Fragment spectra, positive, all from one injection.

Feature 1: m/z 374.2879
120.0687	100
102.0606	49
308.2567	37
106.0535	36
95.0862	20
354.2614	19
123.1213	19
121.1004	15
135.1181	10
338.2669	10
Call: Best ion formula, uncertain: C20H40NO5+. Much of the strong signal is not assigned to this ion. tR 5.3 min.

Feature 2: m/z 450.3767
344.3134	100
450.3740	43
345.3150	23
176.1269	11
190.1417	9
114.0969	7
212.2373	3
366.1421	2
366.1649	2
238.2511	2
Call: Best ion formula, uncertain: C24H52NO6+. This scan alone may not settle the call. tR 5.0 min.

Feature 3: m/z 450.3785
300.2888	100	C18H38NO2+
450.3755	36	precursor
132.1070	31
344.3178	26	C20H42NO3+
388.3510	14
257.2562	12
239.2627	11
256.2627	10	C16H34NO+
369.2104	10
389.3395	9
Call: C24H52NO6+; most likely C24H51NO6 as [M+H]+. No structure assigned. This scan alone may not settle the call. Estimated probability 0.80. tR 5.1 min.
Structure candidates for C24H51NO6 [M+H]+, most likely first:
CCCCCCCCCCCCN(CCOCCO)CCOCCOCCOCCO (in silico), p=12%
CCCCCCCCCCCCN(CCOCCOCCO)CCOCCOCCO, p=5%
not listed, p=83%

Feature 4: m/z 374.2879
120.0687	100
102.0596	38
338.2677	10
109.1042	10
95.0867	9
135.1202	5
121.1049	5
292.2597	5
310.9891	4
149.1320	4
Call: Composition C20H40NO5+; not identified further. This scan alone may not settle the call. Much of the strong signal is not assigned to this ion. tR 5.1 min.

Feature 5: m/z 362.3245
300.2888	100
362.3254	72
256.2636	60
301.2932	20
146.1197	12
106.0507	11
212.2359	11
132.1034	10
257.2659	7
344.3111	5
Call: Formula candidates: C20H44NO4+ 0.80. Under C20H44NO4+: main product ions: 300.2888 C18H38NO2+, 256.2636 C16H34NO+, 132.1034 C6H14NO2+, 106.0507 C3H8NO3+. tR 5.1 min.

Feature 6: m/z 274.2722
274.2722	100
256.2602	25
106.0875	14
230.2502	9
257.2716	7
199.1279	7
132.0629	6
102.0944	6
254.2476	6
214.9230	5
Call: Best ion formula, uncertain: C16H36NO2+. tR 5.4 min.

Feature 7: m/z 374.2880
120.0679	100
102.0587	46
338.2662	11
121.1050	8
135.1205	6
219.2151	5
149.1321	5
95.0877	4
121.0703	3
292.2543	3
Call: Composition C20H40NO5+; not identified further. Much of the strong signal is not assigned to this ion. tR 5.1 min.

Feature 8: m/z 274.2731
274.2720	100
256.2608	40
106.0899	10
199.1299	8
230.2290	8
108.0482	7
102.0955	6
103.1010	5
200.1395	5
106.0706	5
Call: Best ion formula, uncertain: C16H36NO2+. tR 5.4 min.

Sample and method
Source: Bacillus subtilis
Acquired on: maXis
Strain: EA-CB0015
Genotype: morphotype S
Project: Morphotypes of Bacillus subtilis EA-CB0015
